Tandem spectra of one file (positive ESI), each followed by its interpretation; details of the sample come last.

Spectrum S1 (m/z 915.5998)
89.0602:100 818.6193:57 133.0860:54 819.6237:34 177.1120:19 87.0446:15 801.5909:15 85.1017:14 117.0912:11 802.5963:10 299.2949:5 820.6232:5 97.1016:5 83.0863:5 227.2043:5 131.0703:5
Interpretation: Low-mass fragments fit 117.0912 C6H13O2+, 89.0602 C4H9O2+, 87.0446 C4H7O2+, 85.1017 C6H13+. Possible markers: 89.0602 (polyethylene glycol unit). It comes off at 6.4 min.

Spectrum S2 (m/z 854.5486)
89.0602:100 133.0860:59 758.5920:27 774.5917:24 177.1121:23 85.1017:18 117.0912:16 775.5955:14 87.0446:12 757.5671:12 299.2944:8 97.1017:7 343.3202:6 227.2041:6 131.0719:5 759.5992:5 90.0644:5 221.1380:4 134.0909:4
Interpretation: Losses from the precursor: SO3 to 774.5917. Low-mass fragments fit 117.0912 C6H13O2+, 97.1017 C7H13+, 89.0602 C4H9O2+, 87.0446 C4H7O2+, 85.1017 C6H13+. Possible markers: 89.0602 (polyethylene glycol unit). It comes off at 6.4 min.

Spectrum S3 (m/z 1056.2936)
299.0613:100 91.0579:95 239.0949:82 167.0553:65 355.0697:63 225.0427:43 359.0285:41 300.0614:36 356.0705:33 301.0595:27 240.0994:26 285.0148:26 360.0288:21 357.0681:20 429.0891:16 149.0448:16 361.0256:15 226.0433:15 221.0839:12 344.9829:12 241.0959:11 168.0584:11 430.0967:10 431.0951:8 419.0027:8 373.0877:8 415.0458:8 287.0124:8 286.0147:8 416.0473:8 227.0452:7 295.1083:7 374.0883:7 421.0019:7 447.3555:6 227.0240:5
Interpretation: Likely siloxane background ion. It comes off at 7.6 min.

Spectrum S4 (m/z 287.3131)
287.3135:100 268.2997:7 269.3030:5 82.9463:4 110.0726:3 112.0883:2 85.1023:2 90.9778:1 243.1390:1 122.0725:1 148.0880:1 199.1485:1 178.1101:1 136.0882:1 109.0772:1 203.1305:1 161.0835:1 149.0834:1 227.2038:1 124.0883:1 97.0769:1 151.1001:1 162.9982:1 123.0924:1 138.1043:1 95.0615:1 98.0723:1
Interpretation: Tentative composition C18H40NO+. The selected precursor is its M+1 isotope peak. It comes off at 7.6 min.

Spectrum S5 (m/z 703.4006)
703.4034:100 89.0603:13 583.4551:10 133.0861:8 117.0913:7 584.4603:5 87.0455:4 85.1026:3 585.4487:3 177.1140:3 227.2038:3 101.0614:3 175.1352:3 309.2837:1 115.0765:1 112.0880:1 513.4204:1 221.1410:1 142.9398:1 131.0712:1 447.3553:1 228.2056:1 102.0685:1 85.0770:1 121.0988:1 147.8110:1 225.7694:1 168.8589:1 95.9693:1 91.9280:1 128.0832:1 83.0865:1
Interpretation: Low-mass fragments fit 131.0712 C6H11O3+, 117.0913 C6H13O2+, 89.0603 C4H9O2+. Possible markers: 89.0603 (polyethylene glycol unit). It comes off at 7.3 min.

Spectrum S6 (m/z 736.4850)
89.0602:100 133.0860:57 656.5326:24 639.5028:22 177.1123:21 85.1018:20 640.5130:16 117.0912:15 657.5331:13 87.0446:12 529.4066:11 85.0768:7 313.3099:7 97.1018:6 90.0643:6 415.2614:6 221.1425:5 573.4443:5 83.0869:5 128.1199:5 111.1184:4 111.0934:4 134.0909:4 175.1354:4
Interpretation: [M+NH4]+ of C34H70O13S; a weak lead is CCCCCCCCCCCCCCCCOCCOCCOCCOCCOCCOCCOCCOCCOCCOS(=O)(=O)O or something close to it. It comes off at 6.8 min.
Chance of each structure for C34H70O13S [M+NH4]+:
  CCCCCCCCCCCCCCCCOCCOCCOCCOCCOCCOCCOCCOCCOCCOS(=O)(=O)O, p=0.55
  other, p=0.45
Peak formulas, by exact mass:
  639.5028: C34H71O10+
  313.3099: C20H41O2+
  117.0912: C6H13O2+
  97.1018: C7H13+
  89.0602: C4H9O2+
  87.0446: C4H7O2+
  85.1018: C6H13+

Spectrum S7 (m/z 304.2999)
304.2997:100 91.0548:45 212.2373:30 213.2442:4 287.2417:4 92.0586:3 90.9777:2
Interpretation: Benzododecinium, CCCCCCCCCCCC[N+](C)(C)Cc1ccccc1 or a close isomer (C21H38N, [M]+). Likely class: Benzene and substituted derivatives. This scan alone may not settle the call. It comes off at 7.4 min.
Chance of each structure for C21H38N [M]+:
  Benzododecinium, CCCCCCCCCCCC[N+](C)(C)Cc1ccccc1, p=0.90
  other, p=0.10
Peak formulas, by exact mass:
  304.2997: precursor
  212.2373: C14H30N+
  91.0548: C7H7+

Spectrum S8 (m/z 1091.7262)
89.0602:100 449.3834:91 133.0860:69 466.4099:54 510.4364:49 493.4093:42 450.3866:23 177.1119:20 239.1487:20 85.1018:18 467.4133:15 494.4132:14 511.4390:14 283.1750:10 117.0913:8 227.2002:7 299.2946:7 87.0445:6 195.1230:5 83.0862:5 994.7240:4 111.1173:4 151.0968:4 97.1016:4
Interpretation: Low-mass fragments fit 117.0913 C6H13O2+, 89.0602 C4H9O2+, 87.0445 C4H7O2+, 85.1018 C6H13+. Possible markers: 89.0602 (polyethylene glycol unit). It comes off at 6.3 min.

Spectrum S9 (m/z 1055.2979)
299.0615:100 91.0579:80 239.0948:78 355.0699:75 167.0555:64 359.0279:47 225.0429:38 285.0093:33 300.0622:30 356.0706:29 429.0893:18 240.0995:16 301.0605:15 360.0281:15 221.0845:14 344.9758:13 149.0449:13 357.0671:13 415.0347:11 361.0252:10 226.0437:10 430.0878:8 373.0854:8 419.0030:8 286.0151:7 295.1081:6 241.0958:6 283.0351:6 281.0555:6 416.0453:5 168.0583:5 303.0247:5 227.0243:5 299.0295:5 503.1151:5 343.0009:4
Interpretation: Likely siloxane background ion. It comes off at 7.5 min.

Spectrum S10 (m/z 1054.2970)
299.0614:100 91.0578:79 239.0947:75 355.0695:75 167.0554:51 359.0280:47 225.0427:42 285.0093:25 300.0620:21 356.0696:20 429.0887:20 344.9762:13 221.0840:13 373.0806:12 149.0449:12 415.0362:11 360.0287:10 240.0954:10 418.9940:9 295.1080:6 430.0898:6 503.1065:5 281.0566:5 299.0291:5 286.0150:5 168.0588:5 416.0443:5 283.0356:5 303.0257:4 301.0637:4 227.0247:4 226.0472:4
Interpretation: Likely siloxane background ion. It comes off at 7.2 min.

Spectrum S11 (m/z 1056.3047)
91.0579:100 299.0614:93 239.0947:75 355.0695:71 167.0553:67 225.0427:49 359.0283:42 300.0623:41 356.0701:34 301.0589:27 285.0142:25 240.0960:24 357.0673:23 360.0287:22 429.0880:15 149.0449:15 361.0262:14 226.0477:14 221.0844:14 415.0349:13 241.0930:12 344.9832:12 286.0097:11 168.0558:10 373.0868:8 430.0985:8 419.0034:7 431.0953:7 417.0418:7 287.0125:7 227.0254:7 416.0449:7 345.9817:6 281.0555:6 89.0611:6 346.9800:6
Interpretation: Likely siloxane background ion. It comes off at 6.8 min.

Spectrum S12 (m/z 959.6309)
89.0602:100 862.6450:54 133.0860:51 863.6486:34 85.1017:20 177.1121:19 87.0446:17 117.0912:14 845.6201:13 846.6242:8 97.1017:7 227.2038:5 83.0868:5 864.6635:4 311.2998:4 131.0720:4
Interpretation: Low-mass fragments fit 117.0912 C6H13O2+, 97.1017 C7H13+, 89.0602 C4H9O2+, 87.0446 C4H7O2+, 85.1017 C6H13+. Possible markers: 89.0602 (polyethylene glycol unit). It comes off at 6.5 min.

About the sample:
Source: Homo sapiens
MS platform: Q Exactive
Preparation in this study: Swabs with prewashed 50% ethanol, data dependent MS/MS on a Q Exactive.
Extract: 50% ethanol swab
Material: skin or object surface swab
Dataset: MS Group 4 Person 4.1 through 4.4
